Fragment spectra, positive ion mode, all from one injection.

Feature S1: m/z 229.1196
Short, ≤ 10 % at m/z 161.0817 [C8H9N4+ loss of C3H4N2]; 70.0654 [C4H8N+ loss of C7H5N5]; 116.0707; 185.0824 [C10H9N4+ loss of CH4N2]; 148.1717; 218.9328; 201.1219; 104.1165; 81.9719.
Medium, 10–40 % at m/z 202.1086 [C10H12N5+ loss of HCN]; 212.0934 [C11H10N5+ loss of NH3]; 201.1007 [C10H11N5+•]; 86.0964; 58.0656 [C3H8N+ loss of C8H5N5]; 186.1275; 171.0666 [C9H7N4+ loss of C2H6N2].
Tall, > 40 % at m/z 229.1193 [C11H13N6+ (precursor)].
Interpretation: Ion formula probably C11H13N6+. It comes off at 2.4 min.

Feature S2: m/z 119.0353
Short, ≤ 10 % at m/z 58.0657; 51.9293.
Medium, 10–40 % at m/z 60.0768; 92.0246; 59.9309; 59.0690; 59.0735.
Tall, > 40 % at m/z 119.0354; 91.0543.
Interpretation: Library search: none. Formula: undetermined. Losses from the precursor: HCN to 92.0246. Small ions: 92.0246 C4H2N3+. It comes off at 2.3 min.

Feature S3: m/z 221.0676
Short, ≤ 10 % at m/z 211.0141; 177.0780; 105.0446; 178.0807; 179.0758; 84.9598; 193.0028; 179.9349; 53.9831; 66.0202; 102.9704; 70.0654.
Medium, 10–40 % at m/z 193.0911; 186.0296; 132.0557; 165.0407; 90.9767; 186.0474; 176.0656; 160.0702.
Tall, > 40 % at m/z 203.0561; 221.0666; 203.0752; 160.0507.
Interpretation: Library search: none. Formula: undetermined. Losses from the precursor: H2O to 203.0561, H2O + NH3 to 186.0296. Small ions: 165.0407 C6H5N4O2+, 132.0557 C7H6N3+, 105.0446 C6H5N2+. It comes off at 2.1 min.

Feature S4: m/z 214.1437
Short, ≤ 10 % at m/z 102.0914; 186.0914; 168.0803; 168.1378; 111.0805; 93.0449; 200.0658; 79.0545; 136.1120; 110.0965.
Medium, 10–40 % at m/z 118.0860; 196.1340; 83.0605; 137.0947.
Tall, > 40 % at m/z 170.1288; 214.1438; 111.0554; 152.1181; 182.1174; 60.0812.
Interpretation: Composition C11H20NO3+; not identified further. It comes off at 2.7 min.

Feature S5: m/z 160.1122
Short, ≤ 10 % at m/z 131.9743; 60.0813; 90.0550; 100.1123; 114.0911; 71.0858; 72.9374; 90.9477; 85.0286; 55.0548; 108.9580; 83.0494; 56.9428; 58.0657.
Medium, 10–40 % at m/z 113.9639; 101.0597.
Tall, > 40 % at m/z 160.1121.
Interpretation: Composition C11H14N+; not identified further. This ion alone may not settle the call. It comes off at 1.2 min.

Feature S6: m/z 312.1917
Short, ≤ 10 % at m/z 189.0901 [C12H13O2+ loss of C3H13N3O2]; 86.0964 [C5H12N+]; 124.0755 [C7H10NO+ loss of C8H16N2O3]; 231.1123 [C13H15N2O2+ loss of C2H11NO2].
Medium, 10–40 % at m/z 215.1398 [C10H19N2O3+ loss of C5H7NO]; 172.0631; 70.0654 [C4H8N+].
Tall, > 40 % at m/z 252.9795; 96.0808 [C6H10N+]; 312.1913 [C15H26N3O4+ (precursor)]; 60.0561; 112.1121 [C7H14N+]; 209.1648 [C12H21N2O+ loss of C3H5NO3].
Interpretation: Likely formula C15H25N3O4 ([M+H]+, ion C15H26N3O4+). Likely class: Carboxylic acids and derivatives. This scan alone may not settle the call. It comes off at 1.9 min.
Candidates for C15H25N3O4 [M+H]+, with the chance of each: 0.07 O=C(CCCCCCCCO)NC(Cc1cnc[nH]1)C(=O)O (in silico); 0.07 CCCCCC1OC(O)CC1n1cnc(CC(N)C(=O)O)c1; 0.86 something else

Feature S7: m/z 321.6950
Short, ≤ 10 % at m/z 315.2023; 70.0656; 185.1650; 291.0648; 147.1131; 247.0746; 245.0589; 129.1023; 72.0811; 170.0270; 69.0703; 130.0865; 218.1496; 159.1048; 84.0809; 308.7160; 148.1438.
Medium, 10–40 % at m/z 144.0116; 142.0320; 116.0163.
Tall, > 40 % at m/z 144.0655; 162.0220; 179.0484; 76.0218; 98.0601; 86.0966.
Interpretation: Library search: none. Formula: undetermined. Small ions: 98.0601 C5H8NO+, 86.0966 C5H12N+, 72.0811 C4H10N+, 70.0656 C4H8N+. It comes off at 2.1 min.

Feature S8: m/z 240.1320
Short, ≤ 10 % at m/z 120.8461.
Medium, 10–40 % at m/z 181.0582 [C6H10N2NaO3+ loss of C3H9N].
Tall, > 40 % at m/z 153.0635 [C5H10N2NaO2+ loss of C4H9NO]; 138.0524 [C5H9NNaO2+ loss of C4H10N2O]; 240.1314 [C9H19N3NaO3+ (precursor)].
Interpretation: Ion formula probably C9H19N3NaO3+. It comes off at 1.9 min.

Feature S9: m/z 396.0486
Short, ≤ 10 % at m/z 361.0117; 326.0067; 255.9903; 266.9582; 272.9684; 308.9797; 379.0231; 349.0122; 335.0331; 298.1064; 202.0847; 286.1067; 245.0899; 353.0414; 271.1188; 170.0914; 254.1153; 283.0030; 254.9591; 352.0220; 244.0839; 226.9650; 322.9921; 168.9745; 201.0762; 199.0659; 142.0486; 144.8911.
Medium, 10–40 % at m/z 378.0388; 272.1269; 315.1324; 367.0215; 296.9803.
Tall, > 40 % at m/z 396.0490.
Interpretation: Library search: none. Formula: undetermined. Losses from the precursor: NH3 to 379.0231, H2O to 378.0388, H2O + NH3 to 361.0117. It comes off at 2.8 min.

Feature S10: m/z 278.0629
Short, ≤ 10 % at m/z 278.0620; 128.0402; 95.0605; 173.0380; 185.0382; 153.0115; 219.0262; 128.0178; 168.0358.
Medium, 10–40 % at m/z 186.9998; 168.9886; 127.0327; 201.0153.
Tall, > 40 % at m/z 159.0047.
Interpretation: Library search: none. Tentative formulas, best first: C9H16N3O3S2+ 0.56; C6H17NO9P+ 0.08. The first would be C9H15N3O3S2 as [M+H]+. Under C9H16N3O3S2+: assigned ions: 219.0262 C7H11N2O2S2+, 201.0153 C7H9N2OS2+, 186.9998 C6H7N2OS2+, 185.0382 C7H9N2O2S+, 173.0380 C6H9N2O2S+, 168.9886 C6H5N2S2+, 159.0047 C5H7N2S2+, 153.0115 C6H5N2OS+, 127.0327 C5H7N2S+, 95.0605 C5H7N2+. Losses from the precursor: C3H9NO2 to 186.9998. It comes off at 1.1 min.

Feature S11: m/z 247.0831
Short, ≤ 10 % at m/z 204.0961; 230.0754; 218.0751; 176.0821 [C9H10N3O+ loss of C2HNO2]; 187.0960; 161.0709 [C9H9N2O+ loss of C2H2N2O2]; 120.0805 [C8H10N+ loss of C3HN3O3]; 194.0651; 147.0549 [C8H7N2O+ loss of C3H4N2O2]; 202.0612 [C10H8N3O2+ loss of CH3NO]; 85.0647; 61.0845; 131.0601.
Medium, 10–40 % at m/z 86.0318; 247.0820 [C11H11N4O3+ (precursor)]; 159.0554 [C9H7N2O+ loss of C2H4N2O2]; 124.0869; 188.0997; 204.0769 [C10H10N3O2+ loss of HNCO]; 230.0555 [C11H8N3O3+ loss of NH3]; 188.0540; 60.0812; 133.0760 [C8H9N2+ loss of C3H2N2O3].
Tall, > 40 % at m/z 85.0285 [C4H5O2+ loss of C7H6N4O]; 187.0502 [C10H7N2O2+ loss of CH4N2O].
Interpretation: Likely formula C11H10N4O3 ([M+H]+, ion C11H11N4O3+). This scan alone may not settle the call. It comes off at 2.1 min.
Candidates for C11H10N4O3 [M+H]+, with the chance of each: 0.07 Cc1ccccc1NN=C1C(=O)NC(=O)N=C1O; 0.06 OC1=NC(=C2CCN=C(O)c3[nH]ccc32)C(O)=N1; 0.87 something else

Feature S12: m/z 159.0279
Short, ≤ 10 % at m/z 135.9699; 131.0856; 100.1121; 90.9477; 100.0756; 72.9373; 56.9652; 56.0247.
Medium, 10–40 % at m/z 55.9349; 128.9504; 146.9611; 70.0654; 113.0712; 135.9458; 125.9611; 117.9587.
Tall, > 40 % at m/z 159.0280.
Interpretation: Ion formula probably C5H4N4NaO+. This ion alone may not settle the call. Much of the strong signal is not assigned to this ion. It comes off at 2.5 min.

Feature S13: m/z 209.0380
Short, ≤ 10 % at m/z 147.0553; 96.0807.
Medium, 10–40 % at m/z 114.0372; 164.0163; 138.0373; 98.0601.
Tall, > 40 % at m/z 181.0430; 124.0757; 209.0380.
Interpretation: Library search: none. Formula: undetermined. Losses from the precursor: CO to 181.0430, CH3NO to 164.0163. It comes off at 2.9 min.

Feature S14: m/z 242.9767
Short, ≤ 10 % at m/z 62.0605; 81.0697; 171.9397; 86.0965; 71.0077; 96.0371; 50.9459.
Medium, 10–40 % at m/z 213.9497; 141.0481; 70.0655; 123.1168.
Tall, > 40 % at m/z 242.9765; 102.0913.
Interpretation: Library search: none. Formula: undetermined. It comes off at 2.4 min.

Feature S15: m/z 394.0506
Short, ≤ 10 % at m/z 324.0093 [C11H11BrN5O2+ loss of C4H6O]; 365.0244 [C14H14BrN4O3+ loss of CH3N]; 334.8942; 264.9609 [C10H6BrN2O2+ loss of C5H11N3O]; 306.9828 [C11H8BrN4O2+ loss of C4H9NO]; 60.0561; 253.9944 [C11H11BrO2+•]; 377.0237 [C15H14BrN4O3+ loss of NH3]; 270.9728; 333.0342 [C14H14BrN4O+ loss of CH3NO2]; 347.0156; 202.0843 [C10H10N4O+•]; 298.1063 [C15H14N4O3+•]; 333.8901; 245.0912 [C13H13N2O3+ loss of C2H4BrN3]; 351.0449 [C14H16BrN4O2+ loss of HNCO]; 286.1054; 228.0653 [C13H10NO3+ loss of C2H7BrN4]; 313.0250; 120.0808 [C8H10N+]; 271.1179 [C14H15N4O2+ loss of CH2BrNO]; 61.0531; 136.0754 [C8H10NO+]; 270.1116; 244.1313; 72.0810 [C4H10N+]; 254.1147; 281.0039 [C10H10BrN4O+ loss of C5H7NO2]; 61.0592; 311.9091.
Medium, 10–40 % at m/z 376.0401 [C15H15BrN5O2+ loss of H2O]; 359.0145 [C15H12BrN4O2+ loss of H2O + NH3]; 272.1264 [C14H16N4O2+•]; 315.1323 [C15H17N5O3+•]; 294.9821 [C10H8BrN4O2+ loss of C5H9NO].
Tall, > 40 % at m/z 394.0509 [C15H17BrN5O3+ (precursor)].
Interpretation: Ion formula probably C15H17BrN5O3+. It comes off at 2.8 min.

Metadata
Source given for the study: environmental samples
Mass spectrometer: Q Exactive
Study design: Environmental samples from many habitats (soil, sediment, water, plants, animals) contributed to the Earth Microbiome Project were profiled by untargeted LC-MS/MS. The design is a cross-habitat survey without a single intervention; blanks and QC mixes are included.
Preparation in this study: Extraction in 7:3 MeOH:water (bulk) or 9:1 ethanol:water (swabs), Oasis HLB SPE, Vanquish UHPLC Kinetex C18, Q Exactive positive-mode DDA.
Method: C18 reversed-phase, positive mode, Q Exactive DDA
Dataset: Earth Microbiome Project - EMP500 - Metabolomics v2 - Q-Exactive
